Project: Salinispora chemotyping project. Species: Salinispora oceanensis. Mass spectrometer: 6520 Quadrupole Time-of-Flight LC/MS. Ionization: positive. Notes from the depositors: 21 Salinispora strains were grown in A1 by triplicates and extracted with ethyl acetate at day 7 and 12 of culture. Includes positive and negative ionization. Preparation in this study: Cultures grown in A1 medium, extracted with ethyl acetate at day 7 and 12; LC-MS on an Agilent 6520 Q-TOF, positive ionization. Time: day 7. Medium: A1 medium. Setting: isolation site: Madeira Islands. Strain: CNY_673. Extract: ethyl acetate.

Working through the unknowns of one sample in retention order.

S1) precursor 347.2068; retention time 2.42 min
+ [below 10%] at m/z 209.118,285.168.
++ [10-40%] at m/z 239.128 [C11H17N3O3+•],177.090,207.101.
+++ [above 40% of base peak] at m/z 163.074.
Interpretation: Tentatively COCNc1nc(N(COC)COC)nc(N(COC)COC)n1 (C13H26N6O5, [M+H]+).
Possible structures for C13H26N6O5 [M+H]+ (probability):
  COCNc1nc(N(COC)COC)nc(N(COC)COC)n1 (69%)
  other (31%)

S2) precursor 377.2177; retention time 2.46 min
+ [below 10%] at m/z 284.149,270.142,269.192 [C8H25N6O4+ (loss of C6H4O2)],189.085,178.095,240.133,189.096,317.806,283.219,256.132.
++ [10-40%] at m/z 177.087,163.072,239.122 [C8H19N2O6+ (loss of C6H10N4)],345.188 [C13H25N6O5+ (loss of CH4O)],193.087,346.196 [C13H26N6O5+•],315.185.
+++ [above 40% of base peak] at m/z 283.152,207.101,269.139.
Interpretation: Likely COCN(CO)c1nc(N(COC)COC)nc(N(COC)COC)n1 (C14H28N6O6, [M+H]+). Likely class: Organonitrogen compounds.
Possible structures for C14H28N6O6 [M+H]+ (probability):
  COCN(CO)c1nc(N(COC)COC)nc(N(COC)COC)n1 (76%)
  COCN(COC)c1nc(N(COC)COC)nc(N(COC)OC)n1 (5%)
  other (19%)

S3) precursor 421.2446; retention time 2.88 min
+ [below 10%] at m/z 329.194,253.142,208.104.
++ [10-40%] at m/z 283.153.
+++ [above 40% of base peak] at m/z 207.100 [C12H15O3+],177.090.
Interpretation: Likely COCOCN(COC)c1nc(N(COC)COC)nc(N(COC)COC)n1 (C16H32N6O7, [M+H]+).
Possible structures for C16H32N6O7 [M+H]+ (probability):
  COCOCN(COC)c1nc(N(COC)COC)nc(N(COC)COC)n1 (76%)
  other (24%)

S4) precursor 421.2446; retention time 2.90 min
+ [below 10%] at m/z 329.197,360.210,283.223.
++ [10-40%] at m/z 177.090,284.156.
+++ [above 40% of base peak] at m/z 283.154,359.207,207.101 [C12H15O3+].
Interpretation: Likely COCOCN(COC)c1nc(N(COC)COC)nc(N(COC)COC)n1 (C16H32N6O7, [M+H]+). Likely class: Organonitrogen compounds.
Possible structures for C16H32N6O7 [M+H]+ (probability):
  COCOCN(COC)c1nc(N(COC)COC)nc(N(COC)COC)n1 (74%)
  other (26%)

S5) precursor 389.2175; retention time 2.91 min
+ [below 10%] at m/z 210.102 [C13H12N3+ (loss of C2H17N3O6)],209.107,110.088.
++ [10-40%] at m/z 123.067 [C5H7N4+],110.070 [C5H8N3+].
+++ [above 40% of base peak] at m/z 177.090 [C11H13O2+].
Interpretation: C15H29N6O6+; most likely C15H28N6O6 as [M+H]+. No structure assigned. This scan alone may not settle the call.
Possible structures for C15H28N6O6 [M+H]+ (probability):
  COCN(COC)c1nc(N(COC)COC)nc(N2COC(C)OC2)n1 (7%)
  COCN(CC=O)c1nc(N(COC)COC)nc(N(COC)COC)n1 (5%)
  other (88%)

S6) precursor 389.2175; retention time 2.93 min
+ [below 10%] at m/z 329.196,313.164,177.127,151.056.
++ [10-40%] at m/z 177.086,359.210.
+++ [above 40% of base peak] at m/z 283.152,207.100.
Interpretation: C15H29N6O6+; most likely C15H28N6O6 as [M+H]+. No structure assigned.
Possible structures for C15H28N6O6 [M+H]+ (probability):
  COCN(COC)c1nc(N(COC)COC)nc(N2COC(C)OC2)n1 (9%)
  COCN(CC=O)c1nc(N(COC)COC)nc(N(COC)COC)n1 (6%)
  other (85%)

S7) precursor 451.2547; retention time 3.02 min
+ [below 10%] at m/z 177.088 [C7H9N6+],389.216 [C15H29N6O6+ (loss of C2H6O2)],351.179 [C15H23N6O4+ (loss of C2H12O4)],284.154,419.217,313.163,343.174,360.204.
++ [10-40%] at m/z 207.100 [C12H15O3+],329.194,253.141 [C12H19N3O3+•].
+++ [above 40% of base peak] at m/z 283.154,359.207 [C16H29N3O6+•].
Interpretation: Best ion formula, uncertain: C17H35N6O8+.
Possible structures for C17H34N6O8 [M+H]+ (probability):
  COCOCN(COC)c1nc(N(COC)COC)nc(N(COC)COCOC)n1 (16%)
  other (84%)

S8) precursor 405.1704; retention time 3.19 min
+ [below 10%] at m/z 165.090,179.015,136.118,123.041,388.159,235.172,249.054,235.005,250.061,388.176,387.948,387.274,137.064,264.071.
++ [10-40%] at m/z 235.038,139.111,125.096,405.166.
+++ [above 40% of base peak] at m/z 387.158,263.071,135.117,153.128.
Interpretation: Neutral losses: H2O to 387.158. By mass alone: 153.128 C10H17O+, 135.117 C10H15+. Formula candidates: C17H29N2O7S+ (score 0.31, explains 82%).

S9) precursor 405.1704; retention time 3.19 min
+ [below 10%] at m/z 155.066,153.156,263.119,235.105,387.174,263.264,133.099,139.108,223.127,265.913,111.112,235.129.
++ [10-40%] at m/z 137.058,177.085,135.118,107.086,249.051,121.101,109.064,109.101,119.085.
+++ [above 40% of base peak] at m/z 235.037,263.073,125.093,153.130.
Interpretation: By mass alone: 135.118 C10H15+, 121.101 C9H13+, 119.085 C9H11+, 109.101 C8H13+, 107.086 C8H11+.

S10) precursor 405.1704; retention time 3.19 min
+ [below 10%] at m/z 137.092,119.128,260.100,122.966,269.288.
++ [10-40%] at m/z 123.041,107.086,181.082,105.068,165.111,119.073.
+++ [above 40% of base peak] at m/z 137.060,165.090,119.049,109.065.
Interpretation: By mass alone: 119.128 C4H15N4+, 107.086 C8H11+.

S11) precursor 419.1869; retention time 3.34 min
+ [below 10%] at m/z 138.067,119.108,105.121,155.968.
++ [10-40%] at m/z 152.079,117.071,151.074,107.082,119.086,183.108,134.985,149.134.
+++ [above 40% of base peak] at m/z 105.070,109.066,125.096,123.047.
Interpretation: By mass alone: 119.108 C6H15O2+, 119.086 C9H11+, 117.071 C9H9+, 105.070 C8H9+.

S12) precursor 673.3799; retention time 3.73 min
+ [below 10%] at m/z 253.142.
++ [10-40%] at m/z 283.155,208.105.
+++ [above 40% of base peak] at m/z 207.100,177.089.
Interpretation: Formula candidates: C32H58NaO13+ (score 0.14, explains 83%).

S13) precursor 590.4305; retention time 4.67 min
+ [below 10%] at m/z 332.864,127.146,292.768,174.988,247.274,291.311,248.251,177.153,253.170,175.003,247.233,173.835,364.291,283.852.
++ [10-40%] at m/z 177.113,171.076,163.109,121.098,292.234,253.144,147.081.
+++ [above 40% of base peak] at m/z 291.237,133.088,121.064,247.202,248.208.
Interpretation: Best ion formula, uncertain: C31H60NO9+. Some main peaks are unassigned, so the spectrum may be mixed.

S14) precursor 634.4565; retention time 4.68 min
+ [below 10%] at m/z 163.110,343.348,167.189.
++ [10-40%] at m/z 134.088,121.064 [C8H9O+],131.068,147.076,291.230 [C19H31O2+],149.095 [C10H13O+],273.221 [C19H29O+],117.092 [C6H13O2+],184.071.
+++ [above 40% of base peak] at m/z 133.087 [C6H13O3+],247.208,165.090 [C10H13O2+].
Interpretation: Tentatively Nonoxynol-9, CCCCCCCCCc1ccc(OCCOCCOCCOCCOCCOCCOCCOCCOCCO)cc1 (C33H60O10, [M+NH4]+).
Possible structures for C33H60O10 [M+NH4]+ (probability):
  Nonoxynol-9, CCCCCCCCCc1ccc(OCCOCCOCCOCCOCCOCCOCCOCCOCCO)cc1 (63%)
  CCC(C)CC(C)(CC)c1ccc(OCCOCCOCCOCCOCCOCCOCCOCCOCCO)cc1 (6%)
  CCC(C)CCC(CC)c1ccc(OCCOCCOCCOCCOCCOCCOCCOCCOCCO)cc1 (5%)
  CCCCCCC(C)(C)c1ccc(OCCOCCOCCOCCOCCOCCOCCOCCOCCO)cc1 (4%)
  other (22%)

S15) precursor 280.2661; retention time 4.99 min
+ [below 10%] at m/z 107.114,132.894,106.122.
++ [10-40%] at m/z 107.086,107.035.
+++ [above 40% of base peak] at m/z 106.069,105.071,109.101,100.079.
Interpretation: Best ion formula, uncertain: C18H34NO+. This scan alone may not settle the call. Some main peaks are unassigned, so the spectrum may be mixed.

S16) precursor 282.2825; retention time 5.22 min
+ [below 10%] at m/z 265.257,212.196,247.243 [C18H31+ (loss of H2O + NH3)],170.155 [C10H20NO+ (loss of C8H16)],210.225,165.169,223.206 [C15H27O+ (loss of C3H9N)],198.183,177.164,125.123,128.143 [C8H18N+ (loss of C10H18O)],100.116,135.147,169.160,137.026.
++ [10-40%] at m/z 125.098,107.086 [C8H11+ (loss of C10H25NO)],282.282,135.117 [C10H15+ (loss of C8H21NO)],109.102 [C8H13+ (loss of C10H23NO)],240.273,153.128 [C10H17O+ (loss of C8H19N)],123.115,139.111 [C9H15O+ (loss of C9H21N)],156.141,195.173 [C13H23O+ (loss of C5H13N)],108.086,137.131,142.120,164.148.
+++ [above 40% of base peak] at m/z 100.077,111.118,149.133 [C11H17+ (loss of C7H19NO)],121.101 [C9H13+ (loss of C9H23NO)],111.081 [C7H11O+ (loss of C11H25N)],114.091 [C6H12NO+ (loss of C12H24)].
Interpretation: The ion is C18H36NO+. Likely class: Fatty Acyls.
